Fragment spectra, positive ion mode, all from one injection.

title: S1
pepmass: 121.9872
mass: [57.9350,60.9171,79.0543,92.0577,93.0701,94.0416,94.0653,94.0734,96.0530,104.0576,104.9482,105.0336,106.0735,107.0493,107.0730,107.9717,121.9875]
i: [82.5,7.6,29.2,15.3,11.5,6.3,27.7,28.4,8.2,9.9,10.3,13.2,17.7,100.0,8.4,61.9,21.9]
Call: Reads as inorganic or metal-containing ion. This scan alone may not settle the call. (p = 0.78). Elutes at 17.3 min.

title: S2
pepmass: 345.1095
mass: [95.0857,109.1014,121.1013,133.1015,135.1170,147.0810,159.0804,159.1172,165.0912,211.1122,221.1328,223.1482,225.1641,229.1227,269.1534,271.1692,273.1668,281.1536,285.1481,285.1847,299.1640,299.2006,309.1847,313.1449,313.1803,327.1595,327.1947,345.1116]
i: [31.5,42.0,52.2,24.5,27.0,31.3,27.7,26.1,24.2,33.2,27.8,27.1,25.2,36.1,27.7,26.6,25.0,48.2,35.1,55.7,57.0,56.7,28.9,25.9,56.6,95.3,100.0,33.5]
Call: Fragments with one fitting formula: 159.1172 C12H15+, 135.1170 C10H15+, 133.1015 C10H13+, 121.1013 C9H13+, 109.1014 C8H13+, 95.0857 C7H11+. Elutes at 17.3 min.

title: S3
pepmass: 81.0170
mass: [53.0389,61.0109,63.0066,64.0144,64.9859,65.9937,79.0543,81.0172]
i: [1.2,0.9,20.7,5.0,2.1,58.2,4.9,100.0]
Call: Losses from the precursor: H2O to 63.0066. Elutes at 17.3 min.

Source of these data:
Instrument: Q Exactive HF
Preparation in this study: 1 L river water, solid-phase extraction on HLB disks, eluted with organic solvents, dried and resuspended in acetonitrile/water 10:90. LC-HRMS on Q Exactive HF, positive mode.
Material: river surface water
Setting: river, Luxembourg monitoring
Extract: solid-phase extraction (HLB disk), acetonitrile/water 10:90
Method: LC-HRMS Q Exactive HF, positive mode
Data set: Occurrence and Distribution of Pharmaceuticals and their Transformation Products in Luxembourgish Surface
